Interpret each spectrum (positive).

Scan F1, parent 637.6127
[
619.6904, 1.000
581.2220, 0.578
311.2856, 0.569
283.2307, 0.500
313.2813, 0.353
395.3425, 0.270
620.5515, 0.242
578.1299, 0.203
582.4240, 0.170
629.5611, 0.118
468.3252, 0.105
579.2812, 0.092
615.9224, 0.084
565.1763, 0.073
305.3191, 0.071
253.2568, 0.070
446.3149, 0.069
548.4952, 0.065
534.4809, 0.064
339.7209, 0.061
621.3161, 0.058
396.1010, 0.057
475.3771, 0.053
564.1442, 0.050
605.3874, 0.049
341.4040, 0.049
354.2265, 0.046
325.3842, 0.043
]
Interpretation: Tentative composition C41H81O4+. Some main peaks are unassigned, so the spectrum may be mixed. Eluted at 3960 s.

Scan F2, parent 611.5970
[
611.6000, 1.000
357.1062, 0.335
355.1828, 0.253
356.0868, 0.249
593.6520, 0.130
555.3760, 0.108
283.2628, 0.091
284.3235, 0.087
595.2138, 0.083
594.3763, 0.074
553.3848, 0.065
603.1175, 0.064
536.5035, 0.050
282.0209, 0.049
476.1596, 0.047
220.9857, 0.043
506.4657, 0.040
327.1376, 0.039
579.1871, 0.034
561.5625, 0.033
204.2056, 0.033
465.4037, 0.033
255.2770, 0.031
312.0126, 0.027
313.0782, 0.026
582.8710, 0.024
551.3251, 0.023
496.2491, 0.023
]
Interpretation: Tentative composition C39H79O4+. Another ion of the same compound would help confirm this. Eluted at 3963 s.

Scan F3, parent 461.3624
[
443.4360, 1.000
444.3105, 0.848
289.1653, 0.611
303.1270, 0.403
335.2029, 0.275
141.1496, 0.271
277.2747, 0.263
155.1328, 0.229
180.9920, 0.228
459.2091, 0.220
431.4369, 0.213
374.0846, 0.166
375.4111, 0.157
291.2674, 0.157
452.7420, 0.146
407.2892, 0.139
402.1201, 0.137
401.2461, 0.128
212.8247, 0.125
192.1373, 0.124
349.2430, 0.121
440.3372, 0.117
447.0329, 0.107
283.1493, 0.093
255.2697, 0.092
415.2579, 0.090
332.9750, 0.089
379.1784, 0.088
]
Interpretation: Tentative composition C29H49O4+. This scan alone may not settle the call. Eluted at 3984 s.

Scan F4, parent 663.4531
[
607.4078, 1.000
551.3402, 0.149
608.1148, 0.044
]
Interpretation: The ion is C42H64O4P+. This scan alone may not settle the call. Eluted at 3987 s.

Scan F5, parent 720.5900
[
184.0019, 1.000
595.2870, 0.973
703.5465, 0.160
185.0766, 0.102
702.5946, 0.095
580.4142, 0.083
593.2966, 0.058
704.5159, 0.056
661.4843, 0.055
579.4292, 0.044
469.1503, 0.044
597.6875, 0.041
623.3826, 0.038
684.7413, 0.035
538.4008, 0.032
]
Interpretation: Tentative composition C40H83NO7P+. Eluted at 4014 s.

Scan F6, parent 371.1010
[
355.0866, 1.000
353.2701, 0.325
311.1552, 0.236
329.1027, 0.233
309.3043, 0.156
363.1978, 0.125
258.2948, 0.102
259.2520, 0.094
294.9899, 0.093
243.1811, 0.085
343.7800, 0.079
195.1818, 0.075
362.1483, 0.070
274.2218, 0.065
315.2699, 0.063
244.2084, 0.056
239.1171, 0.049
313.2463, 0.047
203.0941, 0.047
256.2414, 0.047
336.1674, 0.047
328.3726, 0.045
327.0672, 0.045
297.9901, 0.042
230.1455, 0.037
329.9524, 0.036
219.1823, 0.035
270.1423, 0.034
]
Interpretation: Likely siloxane background ion. This scan alone may not settle the call. Eluted at 4024 s.

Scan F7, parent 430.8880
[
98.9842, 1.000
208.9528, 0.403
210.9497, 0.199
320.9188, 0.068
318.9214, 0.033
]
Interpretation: Likely inorganic or metal-containing ion. Eluted at 4032 s.

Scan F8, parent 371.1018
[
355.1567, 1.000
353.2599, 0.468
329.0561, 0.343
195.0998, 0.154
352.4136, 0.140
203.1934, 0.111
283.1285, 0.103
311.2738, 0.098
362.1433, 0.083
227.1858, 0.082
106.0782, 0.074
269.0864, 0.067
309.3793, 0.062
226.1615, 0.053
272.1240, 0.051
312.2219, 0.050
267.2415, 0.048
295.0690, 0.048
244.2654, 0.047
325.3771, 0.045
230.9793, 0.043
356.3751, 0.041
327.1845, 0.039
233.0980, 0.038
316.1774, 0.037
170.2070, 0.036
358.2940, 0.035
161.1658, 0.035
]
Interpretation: Likely siloxane background ion. This scan alone may not settle the call. Eluted at 4090 s.

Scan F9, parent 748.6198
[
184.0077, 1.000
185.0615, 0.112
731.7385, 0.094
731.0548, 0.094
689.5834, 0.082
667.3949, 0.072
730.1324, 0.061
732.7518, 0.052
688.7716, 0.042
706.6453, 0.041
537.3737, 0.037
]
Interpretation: Candidate ion formulas, none certain: C42H87NO7P+ (score 0.09, explains 39%). Eluted at 4102 s.

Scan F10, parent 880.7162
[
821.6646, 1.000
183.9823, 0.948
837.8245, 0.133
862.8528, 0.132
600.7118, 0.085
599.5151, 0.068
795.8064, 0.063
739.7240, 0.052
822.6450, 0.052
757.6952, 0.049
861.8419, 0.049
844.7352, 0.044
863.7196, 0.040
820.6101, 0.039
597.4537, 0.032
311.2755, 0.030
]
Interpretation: A weak lead: PC 44:2, C52H100NO8P, [M+H-H2O]+. Eluted at 4116 s.

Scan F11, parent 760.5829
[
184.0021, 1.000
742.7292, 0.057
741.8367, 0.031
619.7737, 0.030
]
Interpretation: Tentative composition C42H83NO8P+. This scan alone may not settle the call. Eluted at 4126 s.

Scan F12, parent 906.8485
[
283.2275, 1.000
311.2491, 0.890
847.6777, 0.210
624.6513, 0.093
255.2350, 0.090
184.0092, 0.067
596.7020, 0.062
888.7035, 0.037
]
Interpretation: C57H112NO6+; most likely C57H108O6 as [M+NH4]+. No structure assigned. Eluted at 4133 s.

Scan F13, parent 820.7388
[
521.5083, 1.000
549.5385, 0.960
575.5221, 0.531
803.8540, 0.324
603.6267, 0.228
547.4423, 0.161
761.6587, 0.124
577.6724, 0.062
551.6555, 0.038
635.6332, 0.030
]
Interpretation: The ion is C51H98NO6+. This scan alone may not settle the call. Some main peaks are unassigned, so the spectrum may be mixed. Eluted at 4138 s.

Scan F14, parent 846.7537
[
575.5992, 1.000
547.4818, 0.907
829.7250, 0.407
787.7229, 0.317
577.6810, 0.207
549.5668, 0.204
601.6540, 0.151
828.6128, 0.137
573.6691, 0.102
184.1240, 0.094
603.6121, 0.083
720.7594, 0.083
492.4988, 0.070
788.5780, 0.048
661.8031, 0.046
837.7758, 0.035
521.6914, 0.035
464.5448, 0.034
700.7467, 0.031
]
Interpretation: Tentative composition C53H100NO6+. Eluted at 4145 s.
Annotated peaks: 829.7250 C53H97O6+

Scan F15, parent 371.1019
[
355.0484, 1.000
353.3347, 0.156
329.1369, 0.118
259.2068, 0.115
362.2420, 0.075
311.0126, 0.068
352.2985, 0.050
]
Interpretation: Likely siloxane background ion. This scan alone may not settle the call. Eluted at 4157 s.

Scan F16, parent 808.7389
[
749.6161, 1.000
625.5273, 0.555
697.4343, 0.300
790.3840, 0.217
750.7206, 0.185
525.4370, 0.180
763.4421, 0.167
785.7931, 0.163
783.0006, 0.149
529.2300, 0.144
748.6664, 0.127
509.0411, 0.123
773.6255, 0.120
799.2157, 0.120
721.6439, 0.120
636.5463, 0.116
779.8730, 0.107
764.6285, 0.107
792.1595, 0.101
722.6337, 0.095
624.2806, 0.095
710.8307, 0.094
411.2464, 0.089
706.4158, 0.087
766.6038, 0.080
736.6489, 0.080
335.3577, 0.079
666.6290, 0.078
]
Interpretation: Tentative composition C50H98NO6+. This scan alone may not settle the call. Eluted at 4162 s.

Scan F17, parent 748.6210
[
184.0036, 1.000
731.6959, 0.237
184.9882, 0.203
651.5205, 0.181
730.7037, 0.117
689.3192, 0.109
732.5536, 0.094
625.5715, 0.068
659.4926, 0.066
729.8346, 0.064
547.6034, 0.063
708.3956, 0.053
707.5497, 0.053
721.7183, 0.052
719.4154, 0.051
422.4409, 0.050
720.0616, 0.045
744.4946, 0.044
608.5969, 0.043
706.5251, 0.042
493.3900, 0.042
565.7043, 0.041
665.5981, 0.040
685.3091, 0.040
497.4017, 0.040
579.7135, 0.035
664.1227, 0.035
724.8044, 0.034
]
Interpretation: Tentative composition C42H87NO7P+. This scan alone may not settle the call. Eluted at 4166 s.

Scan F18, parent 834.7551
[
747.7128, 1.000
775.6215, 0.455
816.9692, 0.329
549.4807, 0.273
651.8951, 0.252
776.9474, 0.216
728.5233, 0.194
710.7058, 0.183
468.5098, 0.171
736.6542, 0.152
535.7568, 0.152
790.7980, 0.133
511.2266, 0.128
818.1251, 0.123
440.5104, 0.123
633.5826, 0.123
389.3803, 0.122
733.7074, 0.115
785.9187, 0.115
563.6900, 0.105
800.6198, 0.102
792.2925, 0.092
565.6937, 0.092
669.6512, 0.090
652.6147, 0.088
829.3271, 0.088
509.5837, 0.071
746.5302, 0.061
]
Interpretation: Tentative composition C52H100NO6+. Eluted at 4170 s.

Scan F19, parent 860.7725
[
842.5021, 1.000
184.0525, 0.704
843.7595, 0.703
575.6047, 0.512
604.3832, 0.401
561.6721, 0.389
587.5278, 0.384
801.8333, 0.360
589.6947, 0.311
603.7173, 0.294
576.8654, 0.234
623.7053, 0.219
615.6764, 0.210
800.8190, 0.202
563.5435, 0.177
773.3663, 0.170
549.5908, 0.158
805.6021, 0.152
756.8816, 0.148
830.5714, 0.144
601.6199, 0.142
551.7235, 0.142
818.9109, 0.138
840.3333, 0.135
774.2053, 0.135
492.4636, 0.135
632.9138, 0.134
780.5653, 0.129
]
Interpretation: Tentative composition C54H102NO6+. Eluted at 4183 s.

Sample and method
Species: Homo sapiens
Instrument: LTQ Orbitrap Velos
Study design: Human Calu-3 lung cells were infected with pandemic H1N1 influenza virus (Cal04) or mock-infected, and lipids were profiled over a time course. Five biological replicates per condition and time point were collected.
Strain: Calu-3
Material: cultured lung cells, lipid extract
Method: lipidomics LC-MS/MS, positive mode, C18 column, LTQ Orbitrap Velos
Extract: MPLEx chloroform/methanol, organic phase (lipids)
Treatment: mock infection
Time: 0 h
Dataset: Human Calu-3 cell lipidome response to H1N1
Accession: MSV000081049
